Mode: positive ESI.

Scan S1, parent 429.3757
81.071 5 C6H9+
95.086 6 C7H11+
107.086 3 C8H11+
109.102 5 C8H13+
123.118 4 C9H15+
133.101 4 C10H13+
135.117 3 C10H15+
137.133 4 C10H17+
145.102 3 C11H13+
147.118 6 C11H15+
149.133 4 C11H17+
157.102 5 C12H13+
159.118 7 C12H15+
163.112 4 C11H15O+
173.132 5 C13H17+
175.113 14 C12H15O+
177.128 3 C12H17O+
253.197 5
393.353 10 C29H45+ loss of 2 H2O
411.365 22 C29H47O+ loss of H2O
412.369 4
429.375 100 C29H49O2+ (precursor)
ID: Ion C29H49O2+, likely [M+H]+ of C29H48O2; structure open. (p = 0.80). RT = 9.4 min.
Chance of each structure for C29H48O2 [M+H]+: CCC(CCC(C)C1CCC2C3C(=O)C=C4CC(O)CCC4(C)C3CCC12C)C(C)C: 0.13; CCC(CCC(C)C1CCC2C3C(C=O)=C4CC(O)CCC4(C)C3CCC12C)C(C)C: 0.08; Stigmastane-3,6-dione, CCC(CCC(C)C1CCC2C3CC(=O)C4CC(=O)CCC4(C)C3CCC12C)C(C)C: 0.04; not listed: 0.75

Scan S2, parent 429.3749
109.102 3
135.080 7 C9H11O+
139.077 5 C8H11O2+
145.100 3
149.096 12 C10H13O+
151.077 4
159.117 4 C12H15+
163.112 12 C11H15O+
165.092 100 C10H13O2+
166.098 8
167.070 4
175.112 7 C12H15O+
177.091 19 C11H13O2+
179.107 3
191.107 15 C12H15O2+
201.129 3
205.122 14 C13H17O2+
219.137 7 C14H19O2+
233.153 4 C15H21O2+
303.230 3
427.338 3
429.375 16 C29H49O2+ (precursor)
ID: Ion C29H49O2+, likely [M+H]+ of C29H48O2; structure open. This scan alone may not settle the call. (p = 0.72). RT = 10.2 min.
Chance of each structure for C29H48O2 [M+H]+: Cc1c(C)c2c(c(C)c1O)CCC(C)(C=CCC(C)CCCC(C)CCCC(C)C)O2: 0.15; Cc1c(C)c2c(c(C)c1O)CCC(C)(CCCC(C)CCCC(C)CCC1CC1C)O2: 0.04; C=C(C)C(CCC(C)CCCC(C)C)CCC1(C)CCc2c(C)c(O)c(C)c(C)c2O1: 0.04; CCCCCCCCCCCCCC=CCC1(C)CCc2c(C)c(O)c(C)c(C)c2O1: 0.03; not listed: 0.74

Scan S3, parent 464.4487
155.011 14
160.113 13 C11H14N+
236.242 33
252.271 18 C17H34N+
264.270 100 C18H34N+
265.274 38
282.276 10
464.442 10
ID: A weak lead: Cer 30:1;O2, C30H59NO3, [M+H-H2O]+. (p = 0.61). RT = 9.8 min

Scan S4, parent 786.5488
115.076 2 C6H11O2+
117.092 6 C6H13O2+
157.104 3
157.123 2 C9H17O2+
175.133 4 C9H19O3+
184.073 2
186.124 3 C11H17NNa+
215.143 2
233.176 2 C12H25O4+
313.197 2
331.214 2
371.241 2
389.252 4
447.296 7
505.341 5
563.381 4
564.382 2
621.421 4
679.465 4
737.508 3
738.513 1 C43H74NNaO5P+ loss of CH4O2
786.547 100 C44H78NNaO7P+ (precursor)
ID: Ion formula probably C44H78NNaO7P+. Another ion of the same compound would help confirm this. (p = 0.73). RT = 9.6 min

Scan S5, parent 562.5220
97.102 22 C7H13+
262.253 60 C18H32N+
263.242 24
275.126 12
279.157 8
280.264 100 C18H34NO+
281.262 17
282.280 39 C18H36NO+
283.285 8
298.275 50 C18H36NO2+
306.276 10
310.311 14 C20H40NO+
324.287 11 C20H38NO2+
337.105 10
544.516 14 C36H66NO2+ loss of H2O
559.409 14
ID: Ion formula probably C36H68NO3+. (p = 0.87). RT = 10.0 min

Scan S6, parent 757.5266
99.081 1 C6H11O+
115.077 1 C6H11O2+
117.092 4 C6H13O2+
157.105 2
175.133 3 C9H19O3+
184.073 8
186.125 2 C11H17NNa+
233.177 2
313.199 1
331.210 1
389.253 4
447.295 5
505.338 4
506.346 1
563.384 4
564.384 1
621.420 3
622.425 2
679.466 2
680.473 2
737.508 2
757.526 100 C42H75N2NaO6P+ (precursor)
ID: Ion formula probably C42H75N2NaO6P+. Another ion of the same compound would help confirm this. (p = 0.86). RT = 9.4 min

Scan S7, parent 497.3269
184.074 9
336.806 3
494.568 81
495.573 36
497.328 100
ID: Ion formula C29H46NaO5+; adduct and structure open. Another ion of the same compound would help confirm this. Some main peaks are unassigned, so the spectrum may be mixed. RT = 9.7 min

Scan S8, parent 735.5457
87.045 16 C4H7O2+
99.082 18 C6H11O+
108.088 20
115.076 13 C6H11O2+
117.091 23 C6H13O2+
137.107 8 C8H13N2+
157.122 22 C9H17O2+
175.133 32 C9H19O3+
184.075 100
185.079 9
233.177 9
272.261 6 C16H34NO2+
282.280 26 C18H36NO+
283.284 8
300.293 13 C18H38NO2+
421.237 7
536.512 8
554.519 54
555.525 19
572.531 21
573.535 8
591.536 10
ID: Probably SM 37:6;O2, C42H75N2O6P, as [M+H]+. (p = 0.75). RT = 9.5 min

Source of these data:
Organism: Homo sapiens
Mass spectrometer: maXis
Preparation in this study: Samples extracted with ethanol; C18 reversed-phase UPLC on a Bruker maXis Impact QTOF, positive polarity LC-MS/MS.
Clinical group: healthy late preterm infant
Material: feces
Method: C18 RP-UPLC maXis Impact positive mode
Repository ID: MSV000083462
